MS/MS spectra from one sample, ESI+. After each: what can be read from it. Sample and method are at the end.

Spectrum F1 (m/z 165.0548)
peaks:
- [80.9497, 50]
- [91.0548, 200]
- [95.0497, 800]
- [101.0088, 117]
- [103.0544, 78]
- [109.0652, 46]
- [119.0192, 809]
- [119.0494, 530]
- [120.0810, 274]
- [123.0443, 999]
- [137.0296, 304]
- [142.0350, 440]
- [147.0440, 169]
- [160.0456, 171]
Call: Precursor loses H2O to 147.0440, C2H2O to 123.0443, CH2O2 to 119.0494, C2H2O3 to 91.0548. By mass alone: 123.0443 C7H7O2+, 103.0544 C8H7+, 95.0497 C6H7O+, 91.0548 C7H7+. Commonly read as 91.0548 (benzyl or tropylium), though other structures fit. Collision energy 27.5.

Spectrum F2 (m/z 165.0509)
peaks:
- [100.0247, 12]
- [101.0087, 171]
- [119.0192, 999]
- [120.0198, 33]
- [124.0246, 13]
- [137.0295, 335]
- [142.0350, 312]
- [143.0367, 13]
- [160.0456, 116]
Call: Probably not a sample metabolite as such: magnesium adduct ion, MgC6H9N2O2+. Confidence 0.76. Collision energy 27.5.

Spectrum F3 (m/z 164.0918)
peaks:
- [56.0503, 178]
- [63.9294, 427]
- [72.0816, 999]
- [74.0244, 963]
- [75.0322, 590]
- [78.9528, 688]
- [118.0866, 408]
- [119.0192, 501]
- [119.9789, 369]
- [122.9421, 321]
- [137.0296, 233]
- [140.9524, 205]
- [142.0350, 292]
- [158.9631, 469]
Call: Ion C6H14NO4+, likely [M+H]+ of C6H13NO4; structure open. Much of the strong signal is not assigned to this ion. Collision energy 27.5.

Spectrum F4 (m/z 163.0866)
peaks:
- [56.9657, 32]
- [69.0343, 29, "C4H5O+ (C5H6N2 lost)"]
- [78.9528, 20]
- [79.0549, 28, "C6H7+ (C3H4N2O lost)"]
- [85.0291, 57]
- [91.0547, 21, "C7H7+ (C2H4N2O lost)"]
- [95.0497, 21, "C6H7O+ (C3H4N2 lost)"]
- [107.0495, 34, "C7H7O+ (C2H4N2 lost)"]
- [118.0656, 26, "C8H8N+ (CH3NO lost)"]
- [121.9663, 24]
- [133.0761, 159, "C8H9N2+ (CH2O lost)"]
- [135.0441, 35]
- [145.0760, 167, "C9H9N2+ (H2O lost)"]
- [163.0866, 999, "precursor"]
Call: Ion C9H11N2O+, likely [M+H]+ of C9H10N2O; structure open. Confidence 0.90. Collision energy 27.5.

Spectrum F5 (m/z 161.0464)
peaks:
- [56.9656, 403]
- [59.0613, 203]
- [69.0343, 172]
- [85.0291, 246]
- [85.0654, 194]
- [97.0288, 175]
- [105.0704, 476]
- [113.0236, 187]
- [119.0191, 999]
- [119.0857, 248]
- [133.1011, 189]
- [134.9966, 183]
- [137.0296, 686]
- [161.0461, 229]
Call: By mass alone: 113.0236 C5H5O3+, 97.0288 C5H5O2+, 85.0654 C5H9O+, 85.0291 C4H5O2+. Collision energy 27.5.

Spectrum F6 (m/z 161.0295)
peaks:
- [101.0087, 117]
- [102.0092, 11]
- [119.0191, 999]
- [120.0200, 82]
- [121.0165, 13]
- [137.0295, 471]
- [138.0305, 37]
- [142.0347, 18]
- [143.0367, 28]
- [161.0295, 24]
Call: Probably not a sample metabolite as such: magnesium adduct ion, MgC4H9O5+. Confidence 0.83. Collision energy 27.5.

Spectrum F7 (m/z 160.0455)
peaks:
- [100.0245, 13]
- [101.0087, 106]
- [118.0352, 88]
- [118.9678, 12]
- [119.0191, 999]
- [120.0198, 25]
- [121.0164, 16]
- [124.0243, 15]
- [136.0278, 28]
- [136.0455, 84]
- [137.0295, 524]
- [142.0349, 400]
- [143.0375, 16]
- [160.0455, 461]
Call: Probably not a sample metabolite as such: magnesium adduct ion, MgC4H10NO4+. Confidence 0.59. Collision energy 27.5.

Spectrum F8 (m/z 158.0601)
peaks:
- [56.9656, 15]
- [98.9758, 29]
- [103.0546, 38]
- [112.0761, 10]
- [116.9862, 43]
- [130.0652, 999, "C9H8N+ (CO lost)"]
- [131.0688, 38]
- [131.0847, 10]
- [134.9965, 70]
- [153.0071, 19]
- [158.0602, 70, "precursor"]
Call: Tentative composition C10H8NO+. This spectrum alone may not be enough to confirm it. Confidence 0.84. Collision energy 27.5.
Structure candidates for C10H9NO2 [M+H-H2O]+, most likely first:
  Indole-3-acetic acid, O=C(O)Cc1c[nH]c2ccccc12: 38%
  something else: 62%

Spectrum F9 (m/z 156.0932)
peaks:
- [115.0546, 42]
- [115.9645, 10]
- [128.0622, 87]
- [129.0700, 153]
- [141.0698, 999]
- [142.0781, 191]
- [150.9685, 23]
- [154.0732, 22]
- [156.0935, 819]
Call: By mass alone: 141.0698 C11H9+, 129.0700 C10H9+. Collision energy 27.5.

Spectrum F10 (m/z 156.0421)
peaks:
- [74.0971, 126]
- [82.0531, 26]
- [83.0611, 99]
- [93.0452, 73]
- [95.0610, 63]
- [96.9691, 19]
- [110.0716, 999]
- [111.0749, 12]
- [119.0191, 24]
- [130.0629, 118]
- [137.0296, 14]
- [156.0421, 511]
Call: By mass alone: 93.0452 C5H5N2+. Collision energy 27.5.

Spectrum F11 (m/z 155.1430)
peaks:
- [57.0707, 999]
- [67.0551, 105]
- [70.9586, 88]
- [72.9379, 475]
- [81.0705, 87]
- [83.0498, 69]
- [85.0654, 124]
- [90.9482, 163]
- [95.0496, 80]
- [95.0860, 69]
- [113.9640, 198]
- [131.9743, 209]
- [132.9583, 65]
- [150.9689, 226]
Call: Ion C10H19O+, likely [M+H]+ of C10H18O; structure open. Collision energy 27.5.

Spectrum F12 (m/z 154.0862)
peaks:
- [55.0551, 55, "C4H7+ (C4H5NO2 lost)"]
- [57.0707, 51, "C4H9+ (C4H3NO2 lost)"]
- [72.9379, 136]
- [81.0706, 81, "C6H9+ (C2H3NO2 lost)"]
- [90.9483, 53]
- [95.0497, 33, "C6H7O+ (C2H5NO lost)"]
- [109.0651, 66, "C7H9O+ (CH3NO lost)"]
- [109.0763, 31]
- [110.0606, 41, "C6H8NO+ (C2H4O lost)"]
- [113.9640, 66]
- [126.0916, 38, "C7H12NO+ (CO lost)"]
- [131.9744, 89]
- [139.0628, 51, "C7H9NO2+•"]
- [154.0863, 999, "precursor"]
Call: Ion formula C8H12NO2+; adduct and structure open. Confidence 0.98. Collision energy 27.5.

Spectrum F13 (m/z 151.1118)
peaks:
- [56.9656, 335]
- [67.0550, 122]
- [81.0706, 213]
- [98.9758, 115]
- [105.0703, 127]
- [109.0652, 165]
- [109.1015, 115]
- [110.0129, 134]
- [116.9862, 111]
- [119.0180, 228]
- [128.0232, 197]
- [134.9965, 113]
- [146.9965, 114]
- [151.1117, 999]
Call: Ion formula C10H15O+; adduct and structure open. Collision energy 27.5.

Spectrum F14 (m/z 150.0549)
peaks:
- [53.0395, 53, "C4H5+ (C4H3NO2 lost)"]
- [65.0394, 68, "C5H5+ (C3H3NO2 lost)"]
- [67.0550, 331, "C5H7+ (C3HNO2 lost)"]
- [79.0549, 56, "C6H7+ (C2HNO2 lost)"]
- [91.0548, 127, "C7H7+ (CHNO2 lost)"]
- [94.0657, 851, "C6H8N+ (C2O2 lost)"]
- [95.0496, 64, "C6H7O+ (C2HNO lost)"]
- [106.0655, 234, "C7H8N+ (CO2 lost)"]
- [109.0764, 92]
- [110.0842, 113]
- [119.0494, 54]
- [122.0603, 480, "C7H8NO+ (CO lost)"]
- [123.0917, 59]
- [150.0550, 999, "precursor"]
Call: Likely Pyridoxal, Cc1ncc(CO)c(C=O)c1O (C8H9NO3, [M+H-H2O]+). Class: Pyridines and derivatives. Confidence 0.73. Collision energy 27.5.
Structure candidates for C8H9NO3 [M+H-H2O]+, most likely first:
  Pyridoxal, Cc1ncc(CO)c(C=O)c1O: 73%
  something else: 27%

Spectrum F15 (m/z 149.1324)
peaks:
- [65.0394, 913, "C5H5+ (C6H12 lost)"]
- [67.0550, 185, "C5H7+ (C6H10 lost)"]
- [69.0706, 139, "C5H9+ (C6H8 lost)"]
- [79.0549, 396, "C6H7+ (C5H10 lost)"]
- [81.0705, 484, "C6H9+ (C5H8 lost)"]
- [91.0547, 207, "C7H7+ (C4H10 lost)"]
- [93.0340, 223]
- [93.0704, 631, "C7H9+ (C4H8 lost)"]
- [107.0859, 461, "C8H11+ (C3H6 lost)"]
- [111.0446, 216]
- [121.0286, 999]
- [121.0396, 236]
- [121.1015, 156, "C9H13+ (C2H4 lost)"]
- [149.1326, 245, "precursor"]
Call: Ion formula C11H17+; adduct and structure open. Confidence 1.00. Collision energy 27.5.

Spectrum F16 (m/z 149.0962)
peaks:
- [65.0394, 997, "C5H5+ (C5H8O lost)"]
- [79.0549, 458, "C6H7+ (C4H6O lost)"]
- [91.0548, 398, "C7H7+ (C3H6O lost)"]
- [93.0340, 230, "C6H5O+ (C4H8 lost)"]
- [93.0705, 371, "C7H9+ (C3H4O lost)"]
- [105.0703, 425, "C8H9+ (C2H4O lost)"]
- [107.0496, 196, "C7H7O+ (C3H6 lost)"]
- [107.0860, 428, "C8H11+ (C2H2O lost)"]
- [111.0446, 211]
- [121.0287, 999]
- [121.0397, 237]
- [121.0649, 185, "C8H9O+ (C2H4 lost)"]
- [131.0856, 210, "C10H11+ (H2O lost)"]
- [149.0961, 467, "precursor"]
Call: Ion formula C10H13O+; adduct and structure open. Confidence 1.00. Collision energy 27.5.

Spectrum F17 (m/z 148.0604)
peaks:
- [56.0504, 60, "C3H6N+ (C2H4O4 lost)"]
- [56.9657, 69]
- [60.0453, 26]
- [65.0394, 138]
- [70.0660, 25]
- [84.0451, 999, "C4H6NO+ (CH2O2 + H2O lost)"]
- [85.0291, 34]
- [85.0484, 49]
- [93.0341, 42]
- [102.0555, 154, "C4H8NO2+ (CH2O2 lost)"]
- [111.0447, 45]
- [121.0288, 186]
- [121.0398, 39]
- [130.0500, 83, "C5H8NO3+ (H2O lost)"]
Call: Likely glutamic acid, NC(CCC(=O)O)C(=O)O (C5H9NO4, [M+H]+). Class: Carboxylic acids and derivatives. Confidence 0.87. Collision energy 27.5.
Structure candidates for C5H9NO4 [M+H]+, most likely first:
  glutamic acid, NC(CCC(=O)O)C(=O)O: 87%
  something else: 13%

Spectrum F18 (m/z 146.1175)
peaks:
- [60.0564, 114]
- [60.0816, 242, "C3H10N+ (C4H6O2 lost)"]
- [69.0343, 54, "C4H5O+ (C3H11NO lost)"]
- [83.0610, 18]
- [84.0450, 75, "C4H6NO+ (C3H10O lost)"]
- [84.0814, 40, "C5H10N+ (C2H6O2 lost)"]
- [86.0606, 388, "C4H8NO+ (C3H8O lost)"]
- [87.0446, 999, "C4H7O2+ (C3H9N lost)"]
- [88.0478, 23]
- [104.0710, 61, "C4H10NO2+ (C3H6 lost)"]
- [111.0556, 45]
- [128.0817, 36]
- [130.0502, 27]
- [146.1174, 163, "precursor"]
Call: Tentative composition C7H16NO2+. This spectrum alone may not be enough to confirm it. Confidence 0.68. Collision energy 27.5.

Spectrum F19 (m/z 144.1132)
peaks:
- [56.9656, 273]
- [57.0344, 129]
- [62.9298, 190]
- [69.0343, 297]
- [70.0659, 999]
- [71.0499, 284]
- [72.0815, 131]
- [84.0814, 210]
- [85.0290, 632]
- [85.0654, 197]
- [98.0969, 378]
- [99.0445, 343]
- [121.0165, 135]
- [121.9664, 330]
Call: Tentative composition C6H14N3O+. Collision energy 27.5.

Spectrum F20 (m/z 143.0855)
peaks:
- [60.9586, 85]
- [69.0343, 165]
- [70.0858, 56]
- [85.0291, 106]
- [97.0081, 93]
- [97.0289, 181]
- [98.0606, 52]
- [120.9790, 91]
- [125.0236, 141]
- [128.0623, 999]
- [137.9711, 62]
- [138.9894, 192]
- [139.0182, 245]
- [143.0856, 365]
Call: Tentative composition C11H11+. Collision energy 27.5.

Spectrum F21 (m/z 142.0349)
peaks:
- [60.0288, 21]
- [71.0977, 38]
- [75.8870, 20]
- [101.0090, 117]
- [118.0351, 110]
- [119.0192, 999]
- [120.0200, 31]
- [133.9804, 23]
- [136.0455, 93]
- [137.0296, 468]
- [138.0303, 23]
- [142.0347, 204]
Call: Probably not a sample metabolite as such: magnesium adduct ion, MgC4H8NO3+. Confidence 0.95. Collision energy 27.5.

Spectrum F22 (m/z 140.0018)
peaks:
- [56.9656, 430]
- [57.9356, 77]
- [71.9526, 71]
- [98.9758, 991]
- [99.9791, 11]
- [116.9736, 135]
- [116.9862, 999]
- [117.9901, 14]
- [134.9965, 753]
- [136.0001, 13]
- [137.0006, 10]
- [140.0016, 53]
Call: Likely inorganic or metal-containing ion. Confidence 0.80. Collision energy 27.5.

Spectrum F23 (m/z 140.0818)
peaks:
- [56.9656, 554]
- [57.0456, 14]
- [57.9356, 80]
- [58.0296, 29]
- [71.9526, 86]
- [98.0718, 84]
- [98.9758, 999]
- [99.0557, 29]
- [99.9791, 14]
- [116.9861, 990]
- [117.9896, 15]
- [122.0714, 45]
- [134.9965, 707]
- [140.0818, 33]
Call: Tentative composition C6H10N3O+. This spectrum alone may not be enough to confirm it. Much of the strong signal is not assigned to this ion. Collision energy 27.5.

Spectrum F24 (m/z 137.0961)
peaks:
- [67.0550, 355, "C5H7+ (C4H6O lost)"]
- [79.0550, 73, "C6H7+ (C3H6O lost)"]
- [81.0706, 166, "C6H9+ (C3H4O lost)"]
- [91.0548, 189, "C7H7+ (C2H6O lost)"]
- [93.0705, 59, "C7H9+ (C2H4O lost)"]
- [95.0498, 81, "C6H7O+ (C3H6 lost)"]
- [95.0860, 153, "C7H11+ (C2H2O lost)"]
- [97.0641, 69, "C6H9O+ (C3H4 lost)"]
- [107.0495, 244, "C7H7O+ (C2H6 lost)"]
- [109.1016, 374, "C8H13+ (CO lost)"]
- [119.0859, 170, "C9H11+ (H2O lost)"]
- [121.0650, 97, "C8H9O+ (CH4 lost)"]
- [122.0729, 999, "C8H10O+•"]
- [137.0961, 866, "precursor"]
Call: Ion C9H13O+, likely [M+H]+ of C9H12O; structure open. Confidence 0.87. Collision energy 27.5.
Structure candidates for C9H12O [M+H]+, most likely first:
  2,4,4-trimethylcyclohexa-2,5-dien-1-one, CC1=CC(C)(C)C=CC1=O: 22%
  2,3,6-Trimethylphenol, Cc1ccc(C)c(O)c1C: 15%
  2,3,5-trimethylphenol, Cc1cc(C)c(C)c(O)c1: 9%
  2,3,4-trimethylcyclohexa-2,5-dien-1-one, CC1=C(C)C(C)C=CC1=O: 6%
  3,4,5-trimethylphenol, Cc1cc(O)cc(C)c1C: 6%
  something else: 42%

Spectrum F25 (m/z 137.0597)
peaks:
- [56.9657, 57]
- [65.0394, 86, "C5H5+ (C3H4O2 lost)"]
- [81.0454, 76]
- [81.0705, 52, "C6H9+ (C2O2 lost)"]
- [91.0548, 999, "C7H7+ (CH2O2 lost)"]
- [92.0581, 40]
- [94.0418, 43]
- [97.0639, 62]
- [109.0650, 45, "C7H9O+ (CO lost)"]
- [110.0717, 68]
- [111.0557, 51]
- [119.0494, 286, "C8H7O+ (H2O lost)"]
- [122.0365, 43]
- [137.0597, 319, "precursor"]
Call: Ion C8H9O2+, likely [M+H]+ of C8H8O2; structure open. Confidence 0.87. Collision energy 27.5.
Structure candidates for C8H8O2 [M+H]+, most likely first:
  3,4-Dihydroxystyrene, C=Cc1ccc(O)c(O)c1: 8%
  3-ethylcyclohexa-3,5-diene-1,2-dione, CCC1=CC=CC(=O)C1=O: 7%
  cycloocta-5,7-diene-1,4-dione, O=C1C=CC=CC(=O)CC1: 4%
  something else: 81%

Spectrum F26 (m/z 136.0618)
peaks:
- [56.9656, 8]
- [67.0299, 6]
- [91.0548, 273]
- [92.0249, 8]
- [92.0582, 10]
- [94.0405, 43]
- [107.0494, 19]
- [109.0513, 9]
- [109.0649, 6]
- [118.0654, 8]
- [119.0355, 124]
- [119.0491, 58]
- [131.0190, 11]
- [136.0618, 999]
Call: Ion formula C5H6N5+; adduct and structure open. Collision energy 27.5.

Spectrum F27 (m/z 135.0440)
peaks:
- [53.0394, 59, "C4H5+ (C4H2O2 lost)"]
- [55.0186, 43, "C3H3O+ (C5H4O lost)"]
- [63.0237, 44, "C5H3+ (C3H4O2 lost)"]
- [79.0549, 388, "C6H7+ (C2O2 lost)"]
- [89.0391, 999, "C7H5+ (CH2O2 lost)"]
- [91.0548, 238, "C7H7+ (CO2 lost)"]
- [93.0704, 268]
- [95.0497, 180]
- [105.0703, 102]
- [107.0494, 359, "C7H7O+ (CO lost)"]
- [107.0859, 338]
- [117.0337, 344, "C8H5O+ (H2O lost)"]
- [119.0856, 51]
- [135.0441, 623, "precursor"]
Call: Ion C8H7O2+, likely [M+H]+ of C8H6O2; structure open. Confidence 0.82. Collision energy 27.5.
Structure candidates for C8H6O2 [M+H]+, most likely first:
  Phthalide, O=C1OCc2ccccc21: 5%
  cycloocta-2,5,7-triene-1,4-dione, O=c1ccccc(=O)cc1: 5%
  4H-1-benzofuran-2-one, O=C1C=C2CC=CC=C2O1: 4%
  Phthalaldehyde, O=Cc1ccccc1C=O: 3%
  something else: 83%

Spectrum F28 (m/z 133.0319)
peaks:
- [57.0344, 64, "C3H5O+ (C2H4OS lost)"]
- [58.9959, 140, "C2H3S+ (C3H6O2 lost)"]
- [61.0115, 781, "C2H5S+ (C3H4O2 lost)"]
- [74.0244, 665]
- [74.0608, 55]
- [77.0062, 62, "C2H5OS+ (C3H4O lost)"]
- [85.0113, 88, "C4H5S+ (CH4O2 lost)"]
- [85.0290, 119, "C4H5O2+ (CH4S lost)"]
- [87.0269, 999, "C4H7S+ (CH2O2 lost)"]
- [87.0559, 152]
- [88.0399, 160]
- [105.0010, 92, "C3H5O2S+ (C2H4 lost)"]
- [105.0703, 90]
- [133.0319, 218, "precursor"]
Call: Tentative composition C5H9O2S+. This spectrum alone may not be enough to confirm it. Confidence 0.84. Collision energy 27.5.
Structure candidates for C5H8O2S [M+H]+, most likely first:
  3-methylsulfanyloxolan-2-one, CSC1CCOC1=O: 31%
  something else: 69%

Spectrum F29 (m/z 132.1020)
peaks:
- [69.0707, 17]
- [86.0970, 999, "C5H12N+ (CH2O2 lost)"]
- [87.1001, 22]
- [132.1016, 14, "precursor"]
Call: Tentatively Leucine, CC(C)CC(N)C(=O)O or a related isomer (C6H13NO2, [M+H]+). Class: Carboxylic acids and derivatives. Confidence 0.56. Collision energy 27.5.
Structure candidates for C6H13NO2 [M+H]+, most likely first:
  Leucine, CC(C)CC(N)C(=O)O: 56%
  Isoleucine, CCC(C)C(N)C(=O)O: 8%
  something else: 36%

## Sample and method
Study organism: Taraxacum mongolicum
Acquired on: Q Exactive
Data set: Reference metabolome of Taraxacum mongolicum, several tissues, redundant spectra removed
